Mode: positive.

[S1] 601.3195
67.0546:6[C5H7+] 69.0337:3 81.0701:5[C6H9+] 83.0103:3 87.0441:4[C4H7O2+] 91.0542:2 93.0696:3 95.0853:3 105.0546:3 105.0697:4 107.0854:4[C8H11+] 109.1011:26[C8H13+] 123.1169:5[C9H15+] 127.1118:10[C8H15O+] 133.1012:14 151.1117:9[C10H15O+] 167.0703:3 169.1224:7[C10H17O2+] 191.1044:3 207.1355:4 215.0526:8[C7H12NaO6+] 251.1254:19[C12H20NaO4+] 311.1465:93[C14H24NaO6+] 313.1617:100[C14H26NaO6+] 357.1513:2 481.2771:12[C24H42NaO8+ (C4H8O4 lost)] 541.2980:18[C26H46NaO10+ (C2H4O2 lost)] 601.3192:96[precursor]
-> Ion formula probably C28H50NaO12+. Retention 5.8 min.

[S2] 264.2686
55.0548:2[C4H7+] 56.0500:5[C3H6N+] 57.0704:5[C4H9+] 67.0546:11[C5H7+ (C13H27N lost)] 69.0702:7[C5H9+ (C13H25N lost)] 71.0858:3[C5H11+ (C13H23N lost)] 79.0543:6[C6H7+ (C12H27N lost)] 81.0700:15[C6H9+ (C12H25N lost)] 83.0856:9[C6H11+ (C12H23N lost)] 93.0699:10[C7H9+ (C11H25N lost)] 95.0855:20[C7H11+ (C11H23N lost)] 97.1012:4[C7H13+ (C11H21N lost)] 107.0856:6[C8H11+ (C10H23N lost)] 109.1012:40[C8H13+ (C10H21N lost)] 121.1012:51 123.1168:6[C9H15+ (C9H19N lost)] 133.1013:3 134.1044:2 135.1168:20 137.1326:3[C10H17+ (C8H17N lost)] 149.1326:5[C11H17+ (C7H17N lost)] 151.1482:3[C11H19+ (C7H15N lost)] 163.1477:2 165.1639:3[C12H21+ (C6H13N lost)] 190.1672:2 246.2296:5 247.2421:18[C18H31+ (NH3 lost)] 264.2688:100[precursor]
-> Tentatively the lipid FA 18:1 amide (C18H35NO, [M+H-H2O]+). Retention 5.8 min.

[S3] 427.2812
69.0701:2 72.0811:1 86.0965:58[C5H12N+] 112.0757:1 168.1383:5[C10H18NO+] 186.1488:100[C10H20NO2+] 214.1436:29[C11H20NO3+] 227.1250:1 314.1960:9[C16H28NO5+ (C6H11NO lost)] 399.2856:4[C21H39N2O5+ (CO lost)]
-> C22H39N2O6+; most likely C22H38N2O6 as [M+H]+. No structure assigned. Likely class: Peptidomimetics. Retention 5.8 min.
Chance of each structure for C22H38N2O6 [M+H]+: 0.43 Angolide, CCC(C)C1N=C(O)C(C(C)C)OC(=O)C(C(C)CC)N=C(O)C(C(C)C)OC1=O | 0.16 CC(C)C1OC(=O)C(C(C)C)N(C)C(=O)C(C(C)C)OC(=O)C(C(C)C)N(C)C1=O | 0.41 not listed

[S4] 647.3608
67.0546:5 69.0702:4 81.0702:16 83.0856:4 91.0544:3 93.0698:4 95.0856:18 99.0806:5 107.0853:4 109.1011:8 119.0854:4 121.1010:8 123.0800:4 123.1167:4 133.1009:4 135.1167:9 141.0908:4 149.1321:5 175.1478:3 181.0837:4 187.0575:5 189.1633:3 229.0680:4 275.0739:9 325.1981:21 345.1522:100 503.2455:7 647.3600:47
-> By mass alone: 109.1011 C8H13+, 99.0806 C6H11O+, 95.0856 C7H11+, 81.0702 C6H9+, 67.0546 C5H7+. Formula: undetermined. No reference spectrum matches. Retention 5.9 min.

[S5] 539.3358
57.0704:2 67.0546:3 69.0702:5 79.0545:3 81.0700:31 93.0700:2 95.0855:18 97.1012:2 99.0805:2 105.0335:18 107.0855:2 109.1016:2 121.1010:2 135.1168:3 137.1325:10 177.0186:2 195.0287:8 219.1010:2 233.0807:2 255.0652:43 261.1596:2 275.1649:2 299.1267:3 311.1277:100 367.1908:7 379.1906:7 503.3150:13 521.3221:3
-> Neutral losses: 2 H2O to 503.3150. Formula candidates: C33H47O6+, score 0.72; C25H51N2O8S+, score 0.25. Assuming C33H47O6+: peaks explained: 503.3150 C33H43O4+, 379.1906 C24H27O4+, 367.1908 C23H27O4+, 311.1277 C19H19O4+, 255.0652 C15H11O4+, 195.0287 C9H7O5+, 137.1325 C10H17+, 105.0335 C7H5O+, 95.0855 C7H11+, 81.0700 C6H9+, 69.0702 C5H9+. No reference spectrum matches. Retention 5.9 min.

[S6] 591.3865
55.0546:5[C4H7+] 67.0546:26[C5H7+] 69.0337:8[C4H5O+] 71.0494:7[C4H7O+] 81.0701:30[C6H9+] 83.0492:10[C5H7O+] 85.0648:7[C5H9O+] 87.0441:9[C4H7O2+] 93.0697:7[C7H9+] 95.0491:19[C6H7O+] 95.0855:40[C7H11+] 99.0805:16[C6H11O+] 107.0854:5[C8H11+] 113.0596:32[C6H9O2+] 121.1012:6 123.0804:48[C8H11O+] 123.1165:6[C9H15+] 131.0702:19[C6H11O3+] 135.1163:5 141.0909:24[C8H13O2+] 149.0811:15[C6H13O4+] 253.1435:7[C14H21O4+] 271.1536:5[C14H23O5+] 359.2563:6[C21H36NaO3+] 361.2320:13 431.2764:9[C24H40NaO5+ (C8H16O3 lost)] 531.3654:51[C30H52NaO6+ (C2H4O2 lost)] 591.3864:100[precursor]
-> Ion formula probably C32H56NaO8+. Retention 5.9 min.

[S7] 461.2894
67.0545:12[C5H7+] 69.0702:10[C5H9+] 81.0700:56[C6H9+] 93.0699:44[C7H9+] 95.0855:53[C7H11+] 99.0805:12[C6H11O+] 105.0699:15[C8H9+] 107.0855:29[C8H11+] 109.1012:32[C8H13+] 119.0856:20[C9H11+] 121.1011:48 123.0805:21[C8H11O+] 123.1169:24[C9H15+] 133.1012:19 135.1168:28 137.0597:45[C8H9O2+] 145.1015:12 147.1168:23[C11H15+] 149.0961:9[C10H13O+] 149.1328:10[C11H17+] 153.0546:100[C8H9O3+] 159.1169:13 161.1328:20[C12H17+] 173.1325:9[C13H17+] 175.1481:9[C13H19+] 189.1641:12[C14H21+] 425.2687:12[C27H37O4+ (2 H2O lost)] 461.2905:9[precursor]
-> Ion formula probably C27H41O6+. Retention 5.9 min.

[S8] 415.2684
57.0704:8[C4H9+] 67.0546:11[C5H7+] 69.0702:10[C5H9+] 79.0544:7[C6H7+] 81.0700:98[C6H9+] 93.0699:14[C7H9+] 95.0855:100[C7H11+] 99.0804:83[C6H11O+] 105.0697:12[C8H9+] 107.0855:18[C8H11+] 109.1011:32[C8H13+] 119.0855:21[C9H11+] 121.1011:20 123.0804:95[C8H11O+] 123.1167:10[C9H15+] 133.1012:14 135.0808:7[C9H11O+] 135.1170:15 141.0909:96[C8H13O2+] 145.1008:7 147.1166:13[C11H15+] 149.1321:9[C11H17+] 151.1117:6[C10H15O+] 159.1015:18[C8H15O3+] 159.1167:10 161.1323:10[C12H17+] 175.1481:8[C13H19+] 397.3149:9
-> C22H39O7+; most likely C22H38O7 as [M+H]+. No structure assigned. A better scan would help confirm this. Retention 6.0 min.
Chance of each structure for C22H38O7 [M+H]+: 0.13 CCCCCC1CC(O)CC(=O)OC(CCCCC)CC(OC(C)=O)CC(=O)O1 (in silico) | 0.87 not listed

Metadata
Source given for the study: environmental samples
Acquired on: Q Exactive
Study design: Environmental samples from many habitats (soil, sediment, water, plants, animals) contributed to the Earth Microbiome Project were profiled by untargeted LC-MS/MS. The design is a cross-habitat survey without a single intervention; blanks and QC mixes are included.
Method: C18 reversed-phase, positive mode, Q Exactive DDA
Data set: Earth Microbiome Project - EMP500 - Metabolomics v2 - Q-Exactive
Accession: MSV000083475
